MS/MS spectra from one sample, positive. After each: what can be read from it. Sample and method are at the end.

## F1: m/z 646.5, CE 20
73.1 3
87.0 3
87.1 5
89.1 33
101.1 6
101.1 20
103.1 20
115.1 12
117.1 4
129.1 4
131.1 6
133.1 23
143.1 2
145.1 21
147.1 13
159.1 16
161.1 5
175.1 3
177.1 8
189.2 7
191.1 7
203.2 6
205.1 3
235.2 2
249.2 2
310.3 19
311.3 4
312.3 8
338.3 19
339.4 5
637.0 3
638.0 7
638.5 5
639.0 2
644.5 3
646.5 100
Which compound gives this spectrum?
Reads as multiply charged ion. This ion alone may not settle the call. Estimated probability 0.90. The spectrum may be mixed. Observed at 1.9 min.

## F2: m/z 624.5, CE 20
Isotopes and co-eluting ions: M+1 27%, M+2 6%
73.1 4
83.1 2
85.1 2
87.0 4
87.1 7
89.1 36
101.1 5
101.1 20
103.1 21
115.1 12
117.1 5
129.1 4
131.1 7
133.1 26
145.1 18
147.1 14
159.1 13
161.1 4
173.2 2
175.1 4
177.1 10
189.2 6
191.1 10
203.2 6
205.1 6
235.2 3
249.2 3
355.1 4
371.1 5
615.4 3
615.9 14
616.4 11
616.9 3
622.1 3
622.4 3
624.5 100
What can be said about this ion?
Reads as multiply charged ion. This ion alone may not settle the call. Estimated probability 0.90. Observed at 1.9 min.

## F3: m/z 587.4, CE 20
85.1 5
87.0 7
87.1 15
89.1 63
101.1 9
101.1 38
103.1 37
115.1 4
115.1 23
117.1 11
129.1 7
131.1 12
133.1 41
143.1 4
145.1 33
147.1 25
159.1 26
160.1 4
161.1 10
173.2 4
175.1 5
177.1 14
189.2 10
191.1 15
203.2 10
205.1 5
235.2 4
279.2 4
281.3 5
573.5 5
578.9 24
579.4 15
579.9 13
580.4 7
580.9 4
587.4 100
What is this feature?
Reads as multiply charged ion. This ion alone may not settle the call. Estimated probability 0.90. Observed at 1.9 min.

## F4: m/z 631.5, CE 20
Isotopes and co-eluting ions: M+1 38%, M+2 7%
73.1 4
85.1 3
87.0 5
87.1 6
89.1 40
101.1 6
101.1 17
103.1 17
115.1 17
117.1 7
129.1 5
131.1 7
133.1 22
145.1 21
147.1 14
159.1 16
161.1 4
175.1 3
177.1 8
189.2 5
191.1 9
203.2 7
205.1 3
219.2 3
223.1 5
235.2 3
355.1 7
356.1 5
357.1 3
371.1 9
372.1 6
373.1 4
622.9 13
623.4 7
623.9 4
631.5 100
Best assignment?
Reads as multiply charged ion. This ion alone may not settle the call. Estimated probability 0.90. Observed at 1.9 min.

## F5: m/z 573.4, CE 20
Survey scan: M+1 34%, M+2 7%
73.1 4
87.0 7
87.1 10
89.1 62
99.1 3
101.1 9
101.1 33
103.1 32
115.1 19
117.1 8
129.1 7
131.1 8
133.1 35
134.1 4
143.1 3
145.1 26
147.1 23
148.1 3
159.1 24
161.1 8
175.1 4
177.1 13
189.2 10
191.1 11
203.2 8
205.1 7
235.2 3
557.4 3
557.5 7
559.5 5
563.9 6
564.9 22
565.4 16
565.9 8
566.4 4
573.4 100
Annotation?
Reads as multiply charged ion. This ion alone may not settle the call. Estimated probability 0.90. Observed at 1.9 min.

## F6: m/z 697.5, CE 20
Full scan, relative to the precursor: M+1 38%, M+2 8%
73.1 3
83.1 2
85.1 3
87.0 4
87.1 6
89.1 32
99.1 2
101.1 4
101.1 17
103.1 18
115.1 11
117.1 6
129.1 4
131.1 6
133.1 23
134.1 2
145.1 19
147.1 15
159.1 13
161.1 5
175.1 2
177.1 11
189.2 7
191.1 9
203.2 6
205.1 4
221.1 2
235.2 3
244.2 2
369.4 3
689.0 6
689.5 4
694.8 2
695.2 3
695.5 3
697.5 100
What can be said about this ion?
Reads as multiply charged ion. This ion alone may not settle the call. Estimated probability 0.90. Observed at 1.9 min.

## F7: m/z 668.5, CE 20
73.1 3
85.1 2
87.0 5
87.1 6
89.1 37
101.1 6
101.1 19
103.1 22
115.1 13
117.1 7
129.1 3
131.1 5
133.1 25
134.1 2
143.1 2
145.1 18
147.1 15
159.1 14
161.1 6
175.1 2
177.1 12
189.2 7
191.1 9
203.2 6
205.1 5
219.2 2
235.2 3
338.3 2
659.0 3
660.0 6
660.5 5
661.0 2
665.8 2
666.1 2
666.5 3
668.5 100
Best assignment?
Reads as multiply charged ion. This ion alone may not settle the call. Estimated probability 0.90. The spectrum may be mixed. Observed at 1.9 min.

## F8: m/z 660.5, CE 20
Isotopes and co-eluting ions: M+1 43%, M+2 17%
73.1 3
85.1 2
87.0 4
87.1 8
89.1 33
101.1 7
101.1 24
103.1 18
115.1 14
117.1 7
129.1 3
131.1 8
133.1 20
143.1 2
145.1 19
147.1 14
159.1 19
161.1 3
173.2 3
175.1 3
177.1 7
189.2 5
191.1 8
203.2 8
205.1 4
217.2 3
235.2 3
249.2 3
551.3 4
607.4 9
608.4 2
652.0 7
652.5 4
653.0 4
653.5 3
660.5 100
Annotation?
Reads as multiply charged ion. This ion alone may not settle the call. Estimated probability 0.90. Observed at 1.9 min.

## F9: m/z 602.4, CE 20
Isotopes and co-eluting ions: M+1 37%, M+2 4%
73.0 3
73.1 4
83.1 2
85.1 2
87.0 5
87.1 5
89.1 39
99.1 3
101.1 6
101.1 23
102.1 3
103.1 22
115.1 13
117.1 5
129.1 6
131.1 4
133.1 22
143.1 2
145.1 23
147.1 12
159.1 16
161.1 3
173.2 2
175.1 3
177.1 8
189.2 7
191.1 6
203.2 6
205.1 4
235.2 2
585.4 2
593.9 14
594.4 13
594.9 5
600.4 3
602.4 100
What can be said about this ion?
Reads as multiply charged ion. This ion alone may not settle the call. Estimated probability 0.90. Observed at 1.9 min.

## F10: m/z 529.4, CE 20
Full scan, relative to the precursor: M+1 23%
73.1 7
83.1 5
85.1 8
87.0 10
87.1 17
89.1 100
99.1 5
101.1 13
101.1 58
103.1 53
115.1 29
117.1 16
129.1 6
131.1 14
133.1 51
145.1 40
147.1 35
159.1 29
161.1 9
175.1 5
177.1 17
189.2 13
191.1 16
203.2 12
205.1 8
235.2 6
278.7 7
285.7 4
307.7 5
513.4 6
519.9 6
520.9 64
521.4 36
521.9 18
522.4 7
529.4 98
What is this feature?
Reads as multiply charged ion. This ion alone may not settle the call. Estimated probability 0.90. Observed at 1.9 min.

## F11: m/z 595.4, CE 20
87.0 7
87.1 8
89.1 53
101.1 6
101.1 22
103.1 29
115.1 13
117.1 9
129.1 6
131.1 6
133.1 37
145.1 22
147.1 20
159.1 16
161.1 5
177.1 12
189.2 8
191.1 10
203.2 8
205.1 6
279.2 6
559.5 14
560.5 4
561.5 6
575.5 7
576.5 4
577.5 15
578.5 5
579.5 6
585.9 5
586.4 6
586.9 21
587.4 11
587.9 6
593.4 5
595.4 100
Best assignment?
Reads as multiply charged ion. This ion alone may not settle the call. Estimated probability 0.90. The spectrum may be mixed. Observed at 1.9 min.

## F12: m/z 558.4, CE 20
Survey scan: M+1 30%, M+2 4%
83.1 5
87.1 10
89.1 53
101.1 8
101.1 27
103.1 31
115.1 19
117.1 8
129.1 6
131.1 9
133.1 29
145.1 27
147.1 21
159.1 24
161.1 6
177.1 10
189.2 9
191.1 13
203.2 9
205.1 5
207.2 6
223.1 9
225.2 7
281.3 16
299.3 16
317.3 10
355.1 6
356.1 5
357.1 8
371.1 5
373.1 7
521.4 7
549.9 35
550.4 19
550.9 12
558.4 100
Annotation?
Reads as multiply charged ion. This ion alone may not settle the call. Estimated probability 0.90. Observed at 1.9 min.

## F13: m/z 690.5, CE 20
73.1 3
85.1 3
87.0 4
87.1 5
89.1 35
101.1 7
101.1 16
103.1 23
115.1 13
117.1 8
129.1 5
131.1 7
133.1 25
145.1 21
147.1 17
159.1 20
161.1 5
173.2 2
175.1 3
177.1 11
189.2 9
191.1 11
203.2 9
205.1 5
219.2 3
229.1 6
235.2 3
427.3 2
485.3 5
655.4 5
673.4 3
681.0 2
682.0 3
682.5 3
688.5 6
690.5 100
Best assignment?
Reads as multiply charged ion. This ion alone may not settle the call. Estimated probability 0.90. The spectrum may be mixed. Observed at 1.9 min.

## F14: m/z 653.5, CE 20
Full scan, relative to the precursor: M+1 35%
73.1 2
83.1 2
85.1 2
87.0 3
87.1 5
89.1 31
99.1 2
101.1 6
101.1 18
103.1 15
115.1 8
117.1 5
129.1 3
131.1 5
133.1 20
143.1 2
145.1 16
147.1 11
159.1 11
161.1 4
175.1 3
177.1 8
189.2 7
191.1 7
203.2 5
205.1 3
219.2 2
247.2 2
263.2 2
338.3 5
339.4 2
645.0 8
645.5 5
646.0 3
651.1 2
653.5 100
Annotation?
Reads as multiply charged ion. This ion alone may not settle the call. Estimated probability 0.90. Observed at 1.9 min.

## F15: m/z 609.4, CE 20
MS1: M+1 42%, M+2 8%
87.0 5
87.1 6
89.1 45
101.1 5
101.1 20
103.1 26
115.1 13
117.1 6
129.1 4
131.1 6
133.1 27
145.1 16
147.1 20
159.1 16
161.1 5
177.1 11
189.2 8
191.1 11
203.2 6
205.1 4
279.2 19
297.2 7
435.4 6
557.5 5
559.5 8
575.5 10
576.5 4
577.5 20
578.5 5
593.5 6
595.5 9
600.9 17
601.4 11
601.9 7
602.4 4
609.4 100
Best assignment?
Reads as multiply charged ion. This ion alone may not settle the call. Estimated probability 0.90. Observed at 1.9 min.

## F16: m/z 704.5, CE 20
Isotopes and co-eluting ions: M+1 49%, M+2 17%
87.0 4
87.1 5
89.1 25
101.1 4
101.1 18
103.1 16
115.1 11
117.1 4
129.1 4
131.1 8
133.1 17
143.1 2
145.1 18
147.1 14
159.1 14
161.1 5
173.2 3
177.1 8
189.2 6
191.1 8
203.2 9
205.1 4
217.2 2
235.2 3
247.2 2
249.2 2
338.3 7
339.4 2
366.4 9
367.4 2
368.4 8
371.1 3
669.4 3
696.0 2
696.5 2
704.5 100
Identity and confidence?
Reads as multiply charged ion. This ion alone may not settle the call. Estimated probability 0.90. Observed at 1.9 min.

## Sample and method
Sample origin: Homo sapiens
Acquired on: Bruker Impact II QqTOF
Run details: method: HILIC; SeQuant ZIC-pHILIC Column; Bruker Impact II QqTOF; clinical group: compensated NAFLD-related cirrhosis; material: serum; chromatography: HILIC; SeQuant ZIC-pHILIC Column
Dataset: Cirrhosis-related metabolomics study
